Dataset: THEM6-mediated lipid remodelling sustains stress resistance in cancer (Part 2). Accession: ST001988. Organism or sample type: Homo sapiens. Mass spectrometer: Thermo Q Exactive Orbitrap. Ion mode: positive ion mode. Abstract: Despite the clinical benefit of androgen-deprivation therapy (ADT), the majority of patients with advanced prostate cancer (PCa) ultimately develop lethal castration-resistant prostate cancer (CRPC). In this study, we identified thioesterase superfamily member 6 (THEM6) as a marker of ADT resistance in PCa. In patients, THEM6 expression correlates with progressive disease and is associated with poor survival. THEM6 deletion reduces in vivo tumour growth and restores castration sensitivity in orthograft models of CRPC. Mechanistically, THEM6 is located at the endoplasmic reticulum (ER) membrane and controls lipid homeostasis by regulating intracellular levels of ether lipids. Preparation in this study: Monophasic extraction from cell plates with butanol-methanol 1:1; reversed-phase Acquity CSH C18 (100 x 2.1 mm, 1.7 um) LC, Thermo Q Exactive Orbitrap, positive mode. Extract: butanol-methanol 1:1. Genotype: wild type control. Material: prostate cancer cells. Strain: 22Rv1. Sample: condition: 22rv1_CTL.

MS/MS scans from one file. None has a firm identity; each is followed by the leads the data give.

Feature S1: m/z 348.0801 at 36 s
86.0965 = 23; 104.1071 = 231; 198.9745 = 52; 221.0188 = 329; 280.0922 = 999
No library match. Formula candidates: C13H15N3NaO7+ 0.33. Fragments with one fitting formula: 104.1071 C5H14NO+. Possible markers: 104.1071 (choline).

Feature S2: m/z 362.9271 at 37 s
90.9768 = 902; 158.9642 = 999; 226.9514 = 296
Reads as salt cluster ion (C5H5O10Na6+). Estimated probability 0.94.

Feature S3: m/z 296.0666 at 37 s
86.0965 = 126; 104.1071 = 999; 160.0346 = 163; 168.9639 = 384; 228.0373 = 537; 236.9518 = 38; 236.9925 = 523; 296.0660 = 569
[M+K]+ of C8H20NO6P, probably Glycero-3-phosphocholine, C[N+](C)(C)CCOP(=O)([O-])OCC(O)CO. Another ion of the same compound would help confirm this. Estimated probability 0.83.
Peaks:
m/z 86.0965 C5H12N+
m/z 104.1071 C5H14NO+ choline
m/z 236.9925 C5H11KO6P+ (*CCOP(=O)([O-])OCC(O)CO)
m/z 296.0660 precursor

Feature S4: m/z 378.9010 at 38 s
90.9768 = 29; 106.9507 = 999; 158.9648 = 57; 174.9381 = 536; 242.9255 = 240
Likely inorganic or metal-containing ion. Estimated probability 0.80.

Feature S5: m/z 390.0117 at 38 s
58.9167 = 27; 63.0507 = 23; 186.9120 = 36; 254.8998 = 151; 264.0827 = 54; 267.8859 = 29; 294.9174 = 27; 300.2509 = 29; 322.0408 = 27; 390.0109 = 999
Likely inorganic or metal-containing ion. Estimated probability 0.80.

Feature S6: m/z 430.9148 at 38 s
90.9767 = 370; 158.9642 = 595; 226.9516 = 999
Likely inorganic or metal-containing ion. Estimated probability 0.80.

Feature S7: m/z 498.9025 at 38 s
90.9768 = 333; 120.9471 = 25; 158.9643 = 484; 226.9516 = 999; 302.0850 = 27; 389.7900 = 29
Reads as salt cluster ion (C7H3O10F6Na6+). Estimated probability 0.96.

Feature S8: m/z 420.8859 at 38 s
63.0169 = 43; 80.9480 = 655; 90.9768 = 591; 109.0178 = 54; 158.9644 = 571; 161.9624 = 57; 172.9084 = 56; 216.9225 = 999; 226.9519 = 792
Likely inorganic or metal-containing ion. Estimated probability 0.80.

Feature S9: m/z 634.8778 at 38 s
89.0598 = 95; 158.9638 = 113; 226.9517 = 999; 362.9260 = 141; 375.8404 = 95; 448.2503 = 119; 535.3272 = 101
Likely inorganic or metal-containing ion. Estimated probability 0.80.

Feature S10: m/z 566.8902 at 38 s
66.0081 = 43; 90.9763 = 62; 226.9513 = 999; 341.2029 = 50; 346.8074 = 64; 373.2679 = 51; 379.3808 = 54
Likely inorganic or metal-containing ion. Estimated probability 0.65.

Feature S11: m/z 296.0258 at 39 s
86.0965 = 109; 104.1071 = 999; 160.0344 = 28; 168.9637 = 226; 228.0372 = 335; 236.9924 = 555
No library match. No confident formula. Fragments with one fitting formula: 86.0965 C5H12N+.

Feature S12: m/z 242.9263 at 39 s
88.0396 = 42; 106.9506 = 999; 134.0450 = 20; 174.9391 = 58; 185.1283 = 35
Likely inorganic or metal-containing ion. Estimated probability 0.80.

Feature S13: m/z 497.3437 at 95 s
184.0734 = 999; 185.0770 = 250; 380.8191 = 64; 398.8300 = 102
The ion is C24H51NO7P+. Class: Glycerophospholipids. The selected precursor is its M+1 isotope peak. Estimated probability 0.96.

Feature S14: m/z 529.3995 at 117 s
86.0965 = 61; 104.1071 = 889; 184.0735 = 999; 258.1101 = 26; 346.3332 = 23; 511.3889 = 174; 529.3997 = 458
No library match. Formula candidates: C32H53N2O4+ 0.75. Top candidate: [M+H]+ of C32H52N2O4. Assuming C32H53N2O4+: fragments: 511.3889 C32H51N2O3+, 104.1071 C5H14NO+, 86.0965 C5H12N+. Mass differences fit H2O to 511.3889.

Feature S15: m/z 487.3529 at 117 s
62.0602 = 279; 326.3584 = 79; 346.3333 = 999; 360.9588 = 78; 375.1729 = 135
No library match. Formula candidates: C29H47N2O4+ 0.30. Mass differences fit C2H8NO4P to 346.3333. Fragments with one fitting formula: 62.0602 C2H8NO+.

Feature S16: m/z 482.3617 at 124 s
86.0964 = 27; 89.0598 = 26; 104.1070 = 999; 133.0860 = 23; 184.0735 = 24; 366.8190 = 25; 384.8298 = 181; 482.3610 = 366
Ion C24H53NO6P+, likely [M+H]+ of C24H52NO6P; structure open. Estimated probability 0.92.
Peaks:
m/z 104.1070 C5H14NO+
m/z 482.3610 precursor
